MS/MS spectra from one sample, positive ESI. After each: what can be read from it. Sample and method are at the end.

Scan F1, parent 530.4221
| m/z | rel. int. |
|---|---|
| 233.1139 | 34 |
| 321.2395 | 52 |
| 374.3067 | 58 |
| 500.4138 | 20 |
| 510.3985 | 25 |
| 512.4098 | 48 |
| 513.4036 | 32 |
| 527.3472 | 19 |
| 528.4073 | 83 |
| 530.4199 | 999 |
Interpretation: Best ion formula, uncertain: C33H56NO4+. A better scan would help confirm this. Elutes at 440 s.

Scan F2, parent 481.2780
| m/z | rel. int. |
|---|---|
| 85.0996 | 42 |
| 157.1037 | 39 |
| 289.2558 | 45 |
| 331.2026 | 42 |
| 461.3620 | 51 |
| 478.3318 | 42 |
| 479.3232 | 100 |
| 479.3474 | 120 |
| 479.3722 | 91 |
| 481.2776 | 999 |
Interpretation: Best ion formula, uncertain: C24H42NaO8+. This ion alone may not settle the call. Elutes at 440 s.

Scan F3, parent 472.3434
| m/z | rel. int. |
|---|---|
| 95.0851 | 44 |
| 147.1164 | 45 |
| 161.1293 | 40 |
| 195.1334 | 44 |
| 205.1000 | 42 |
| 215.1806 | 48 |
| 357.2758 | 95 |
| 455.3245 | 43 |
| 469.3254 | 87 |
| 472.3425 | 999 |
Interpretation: Small ions: 147.1164 C11H15+, 95.0851 C7H11+. Elutes at 440 s.

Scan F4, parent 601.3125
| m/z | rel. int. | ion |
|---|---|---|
| 179.0672 | 41 | C8H12NaO3+ |
| 259.0346 | 48 |  |
| 315.0963 | 118 | C12H21NaO6P+ |
| 471.1770 | 38 |  |
| 499.2418 | 28 |  |
| 527.2397 | 54 |  |
| 545.2486 | 45 |  |
| 598.4587 | 16 |  |
| 599.4357 | 15 |  |
| 601.3114 | 999 | precursor |
Interpretation: C28H51NaO10P+; most likely C28H51O10P as [M+Na]+. No structure assigned. Estimated probability 0.83. Elutes at 441 s.

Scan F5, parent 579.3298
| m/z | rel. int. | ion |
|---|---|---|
| 180.9892 | 566 | C4H6O6P+ |
| 216.9897 | 226 | C7H6O6P+ |
| 235.0001 | 495 | C7H8O7P+ |
| 237.0515 | 178 | C8H14O6P+ |
| 244.9836 | 261 | C8H6O7P+ |
| 262.9950 | 999 | C8H8O8P+ |
| 449.1921 | 562 | C20H34O9P+ |
| 505.2593 | 324 |  |
| 523.2689 | 181 |  |
| 579.3306 | 447 | precursor |
Interpretation: Best ion formula, uncertain: C28H52O10P+. Estimated probability 0.67. Elutes at 441 s.

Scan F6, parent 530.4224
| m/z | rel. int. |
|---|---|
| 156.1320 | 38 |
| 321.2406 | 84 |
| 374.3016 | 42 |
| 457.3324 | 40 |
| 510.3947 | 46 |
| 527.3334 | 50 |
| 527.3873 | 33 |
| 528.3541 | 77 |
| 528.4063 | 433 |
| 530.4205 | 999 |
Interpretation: Best ion formula, uncertain: C33H56NO4+. A better scan would help confirm this. Elutes at 441 s.

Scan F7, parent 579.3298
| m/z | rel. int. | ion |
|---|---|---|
| 162.9792 | 196 | C4H4O5P+ |
| 180.9896 | 657 | C4H6O6P+ |
| 216.9882 | 249 | C7H6O6P+ |
| 235.0004 | 552 |  |
| 244.9864 | 219 |  |
| 262.9947 | 999 | C8H8O8P+ |
| 319.0550 | 195 |  |
| 449.1935 | 401 |  |
| 505.2557 | 314 | C24H42O9P+ (C4H10O lost) |
| 579.3300 | 700 | precursor |
Interpretation: Best ion formula, uncertain: C28H52O10P+. Estimated probability 0.67. Elutes at 442 s.

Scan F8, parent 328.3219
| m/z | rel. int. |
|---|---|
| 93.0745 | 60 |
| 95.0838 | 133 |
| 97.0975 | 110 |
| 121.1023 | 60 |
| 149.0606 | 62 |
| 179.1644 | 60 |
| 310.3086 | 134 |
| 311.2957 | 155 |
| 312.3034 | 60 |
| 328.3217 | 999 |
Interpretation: Best ion formula, uncertain: C20H42NO2+. Elutes at 442 s.

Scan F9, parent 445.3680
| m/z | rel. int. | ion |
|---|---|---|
| 149.0971 | 123 |  |
| 165.0910 | 773 | C10H13O2+ |
| 166.0917 | 117 |  |
| 177.0871 | 121 |  |
| 191.1057 | 111 | C12H15O2+ |
| 205.1209 | 217 | C13H17O2+ |
| 427.3105 | 121 |  |
| 427.3564 | 999 | C29H47O2+ (H2O lost) |
| 428.3601 | 380 |  |
| 443.3326 | 181 |  |
Interpretation: C29H49O3+; most likely C29H48O3 as [M+H]+. No structure assigned. Estimated probability 0.80. Elutes at 443 s.
Chance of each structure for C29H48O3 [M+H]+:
  Cc1c(C)c2c(c(C)c1O)CC(=O)C(C)(CCCC(C)CCCC(C)CCCC(C)C)O2 0.04
  Cc1c(C)c2c(c(C)c1O)CCC(C)(CCCC(C)CCCC(C)CCCC(C)C=O)O2 (in silico) 0.03
  Cc1c(C)c2c(c(C)c1O)CCC(C)(CCCC(C)CCCC(C)CCCC1(C)CO1)O2 (in silico) 0.03
  not listed 0.90

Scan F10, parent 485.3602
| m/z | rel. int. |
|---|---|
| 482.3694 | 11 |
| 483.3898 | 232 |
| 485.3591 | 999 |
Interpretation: Best ion formula, uncertain: C31H49O4+. A better scan would help confirm this. Elutes at 443 s.

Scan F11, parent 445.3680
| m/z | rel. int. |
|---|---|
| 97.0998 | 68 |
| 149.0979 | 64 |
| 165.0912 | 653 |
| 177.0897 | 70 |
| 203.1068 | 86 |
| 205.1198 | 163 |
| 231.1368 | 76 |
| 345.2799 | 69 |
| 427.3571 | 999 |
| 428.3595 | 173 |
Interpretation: Ion formula C29H49O3+; adduct and structure open. A better scan would help confirm this. Elutes at 443 s.

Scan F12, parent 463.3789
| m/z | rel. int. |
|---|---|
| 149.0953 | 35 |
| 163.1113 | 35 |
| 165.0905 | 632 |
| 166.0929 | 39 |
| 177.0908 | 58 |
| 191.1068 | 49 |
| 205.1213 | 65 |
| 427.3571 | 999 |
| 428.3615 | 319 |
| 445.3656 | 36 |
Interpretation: Ion formula C29H51O4+; adduct and structure open. Elutes at 444 s.

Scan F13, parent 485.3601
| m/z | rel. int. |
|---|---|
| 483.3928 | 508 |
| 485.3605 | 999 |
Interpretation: Best ion formula, uncertain: C31H49O4+. A better scan would help confirm this. Elutes at 444 s.

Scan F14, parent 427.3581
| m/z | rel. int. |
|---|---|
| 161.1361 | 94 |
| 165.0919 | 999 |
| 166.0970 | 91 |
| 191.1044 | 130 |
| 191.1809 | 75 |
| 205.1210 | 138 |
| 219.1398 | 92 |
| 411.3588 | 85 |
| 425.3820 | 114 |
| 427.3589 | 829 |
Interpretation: No confident match or formula. Elutes at 445 s.

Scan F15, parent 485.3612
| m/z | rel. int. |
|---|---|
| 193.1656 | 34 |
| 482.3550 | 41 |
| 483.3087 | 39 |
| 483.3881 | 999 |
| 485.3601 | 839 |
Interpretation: Best ion formula, uncertain: C31H49O4+. A better scan would help confirm this. Elutes at 445 s.

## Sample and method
Organism: Homo sapiens
MS platform: maXis
This injection: material: feces
Project: Danone fermentation study
MassIVE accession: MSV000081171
